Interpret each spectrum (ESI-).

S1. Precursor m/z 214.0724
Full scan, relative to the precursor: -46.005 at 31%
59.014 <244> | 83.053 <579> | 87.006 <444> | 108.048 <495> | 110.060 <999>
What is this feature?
Best ion formula, uncertain: C9H12NO5-. This ion alone may not settle the call. Much of the strong signal is not assigned to this ion. tR 304 s. Energy setting: 30.

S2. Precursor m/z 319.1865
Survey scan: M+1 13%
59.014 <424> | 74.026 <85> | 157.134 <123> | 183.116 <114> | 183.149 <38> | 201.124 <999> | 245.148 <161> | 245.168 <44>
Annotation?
Mass differences fit C6H10O5 to 157.134. Ranked ion formulas (unconfirmed): C14H27N2O6-, score 0.57. The first would be C14H28N2O6 as [M-H]-. If C14H27N2O6-: fragment formulas: 201.124 C9H17N2O3-, 157.134 C8H17N2O-, 59.014 C2H3O2-. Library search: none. tR 310 s. Energy setting: 30.

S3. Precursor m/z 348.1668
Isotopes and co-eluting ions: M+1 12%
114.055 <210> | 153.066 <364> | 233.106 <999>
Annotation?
Best ion formula, uncertain: C16H22N5O4-. A better scan would help confirm this. Estimated probability 0.70. tR 311 s. Energy setting: 30.
Peak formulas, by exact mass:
153.066 C7H9N2O2-

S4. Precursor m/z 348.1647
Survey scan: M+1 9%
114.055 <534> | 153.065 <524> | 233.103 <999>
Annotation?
Best ion formula, uncertain: C16H22N5O4-. A better scan would help confirm this. Estimated probability 0.70. tR 312 s. Energy setting: 30.
Peak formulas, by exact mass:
153.065 C5H7N5O-•
233.103 C11H13N4O2-

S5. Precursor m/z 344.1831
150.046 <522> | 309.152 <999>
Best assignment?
The ion is C15H26N3O6-. A better scan would help confirm this. Much of the strong signal is not assigned to this ion. The spectrum may be mixed. tR 310 s. Energy setting: 30.

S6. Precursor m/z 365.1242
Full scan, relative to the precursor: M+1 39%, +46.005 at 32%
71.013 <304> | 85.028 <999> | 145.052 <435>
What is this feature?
Best ion formula, uncertain: C18H21O8-. tR 305 s. Energy setting: 30.

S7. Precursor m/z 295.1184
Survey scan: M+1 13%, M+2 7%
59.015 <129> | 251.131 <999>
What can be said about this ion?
Best ion formula, uncertain: C15H19O6-. A better scan would help confirm this. Estimated probability 0.88. tR 301 s. Energy setting: 30.
Peak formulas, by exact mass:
59.015 C2H3O2-
251.131 C14H19O4- loss of CO2

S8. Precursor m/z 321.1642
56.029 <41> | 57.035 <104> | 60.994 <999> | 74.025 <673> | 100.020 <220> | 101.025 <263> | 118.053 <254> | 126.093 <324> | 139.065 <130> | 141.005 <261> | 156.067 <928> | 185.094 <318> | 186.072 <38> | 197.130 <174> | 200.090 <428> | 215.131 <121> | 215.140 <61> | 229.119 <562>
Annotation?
Small ions: 126.093 C7H12NO-, 101.025 C4H5O3-, 74.025 C2H4NO2-, 57.035 C3H5O-. Ranked ion formulas (unconfirmed): C13H25N2O7-, score 0.18. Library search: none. tR 309 s. Energy setting: 30.

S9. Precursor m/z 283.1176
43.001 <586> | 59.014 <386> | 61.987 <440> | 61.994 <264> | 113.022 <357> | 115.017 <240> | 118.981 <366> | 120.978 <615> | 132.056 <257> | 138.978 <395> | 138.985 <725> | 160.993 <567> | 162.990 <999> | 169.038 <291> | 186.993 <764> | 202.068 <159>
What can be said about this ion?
Best ion formula, uncertain: C14H19O6-. A better scan would help confirm this. Much of the strong signal is not assigned to this ion. The spectrum may be mixed. tR 310 s. Energy setting: 30.

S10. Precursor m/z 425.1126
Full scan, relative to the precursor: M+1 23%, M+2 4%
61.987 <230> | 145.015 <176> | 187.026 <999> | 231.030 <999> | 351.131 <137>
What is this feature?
Small ions: 145.015 C5H5O5-. Ranked ion formulas (unconfirmed): C17H21N4O7S-, score 0.33. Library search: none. tR 307 s. Energy setting: 30.

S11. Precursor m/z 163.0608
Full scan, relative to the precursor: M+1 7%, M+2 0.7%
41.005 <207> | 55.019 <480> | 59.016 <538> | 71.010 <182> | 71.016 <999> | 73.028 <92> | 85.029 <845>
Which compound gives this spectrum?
The ion is C6H11O5-. Much of the strong signal is not assigned to this ion. tR 305 s. Energy setting: 30.

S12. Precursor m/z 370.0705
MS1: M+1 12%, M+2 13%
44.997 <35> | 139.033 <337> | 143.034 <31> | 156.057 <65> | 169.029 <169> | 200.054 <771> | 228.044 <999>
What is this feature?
Ranked ion formulas (unconfirmed): C14H16N3O7S-, score 0.75. The first would be C14H17N3O7S as [M-H]-. If C14H16N3O7S-: main product ions: 228.044 C8H10N3O3S-, 200.054 C12H10NS-, 156.057 C9H6N3-, 139.033 C6H7N2S-. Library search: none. tR 303 s. Energy setting: 30.

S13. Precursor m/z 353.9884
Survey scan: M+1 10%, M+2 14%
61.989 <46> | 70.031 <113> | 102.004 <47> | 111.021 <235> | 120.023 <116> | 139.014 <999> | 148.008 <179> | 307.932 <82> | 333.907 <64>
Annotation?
Small ions: 139.014 C5H3N2O3-, 70.031 C3H4NO-. No formula scored well. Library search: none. tR 304 s. Energy setting: 30.

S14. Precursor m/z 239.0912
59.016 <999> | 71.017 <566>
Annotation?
Best ion formula, uncertain: C12H15O5-. A better scan would help confirm this. Much of the strong signal is not assigned to this ion. The spectrum may be mixed. tR 303 s. Energy setting: 30.

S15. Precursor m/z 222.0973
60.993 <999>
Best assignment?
Best ion formula, uncertain: C8H16NO6-. Estimated probability 0.71. tR 312 s. Energy setting: 30.
Peak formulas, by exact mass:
60.993 CHO3-

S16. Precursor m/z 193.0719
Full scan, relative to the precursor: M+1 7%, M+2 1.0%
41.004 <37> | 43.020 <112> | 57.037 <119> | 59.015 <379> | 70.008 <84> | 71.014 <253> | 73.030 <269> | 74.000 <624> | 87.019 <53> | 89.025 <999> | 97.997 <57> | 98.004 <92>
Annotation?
C7H13O6-; most likely C7H14O6 as [M-H]-. No structure assigned. Estimated probability 0.84. tR 303 s. Energy setting: 30.
Peak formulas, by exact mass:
43.020 C2H3O-
59.015 C2H3O2-
71.014 C3H3O2-
73.030 C3H5O2-
89.025 C3H5O3-

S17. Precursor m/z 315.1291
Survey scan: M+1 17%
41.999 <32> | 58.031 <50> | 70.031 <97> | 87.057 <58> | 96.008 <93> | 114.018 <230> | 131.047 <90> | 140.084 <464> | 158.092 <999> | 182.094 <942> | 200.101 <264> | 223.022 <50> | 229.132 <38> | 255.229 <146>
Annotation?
Best ion formula, uncertain: C12H19N4O6-. Estimated probability 0.69. tR 312 s. Energy setting: 30.
Peak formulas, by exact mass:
87.057 C3H7N2O-
96.008 C4H2NO2-
131.047 C4H7N2O3-
182.094 C8H12N3O2-

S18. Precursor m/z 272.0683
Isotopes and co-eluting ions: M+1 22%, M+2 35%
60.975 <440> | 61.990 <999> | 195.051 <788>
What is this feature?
Best ion formula, uncertain: C10H14N3O4S-. A better scan would help confirm this. tR 302 s. Energy setting: 30.

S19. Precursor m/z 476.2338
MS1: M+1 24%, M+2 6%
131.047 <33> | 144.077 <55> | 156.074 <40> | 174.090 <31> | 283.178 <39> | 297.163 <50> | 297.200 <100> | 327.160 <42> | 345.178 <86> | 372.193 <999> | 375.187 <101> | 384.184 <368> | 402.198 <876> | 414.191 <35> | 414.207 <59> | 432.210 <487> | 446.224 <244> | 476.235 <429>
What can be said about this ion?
Mass differences fit CH2O to 446.224. Small ions: 144.077 C5H10N3O2-. No formula scored well. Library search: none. tR 312 s. Energy setting: 30.

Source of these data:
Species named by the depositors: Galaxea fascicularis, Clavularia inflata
Mass spectrometer: ABI Sciex 6600 TripleTOF
Preparation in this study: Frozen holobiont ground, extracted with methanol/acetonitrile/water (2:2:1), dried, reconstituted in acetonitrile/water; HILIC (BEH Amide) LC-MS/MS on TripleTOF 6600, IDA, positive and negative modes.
Sample: method: HILIC, negative mode; time: 72 h; material: whole coral holobiont; treatment: heat stress (33 °C); chromatography: HILIC; ACQUITY UPLC BEH Amide (100 x 2.1mm,1.7um)
Dataset: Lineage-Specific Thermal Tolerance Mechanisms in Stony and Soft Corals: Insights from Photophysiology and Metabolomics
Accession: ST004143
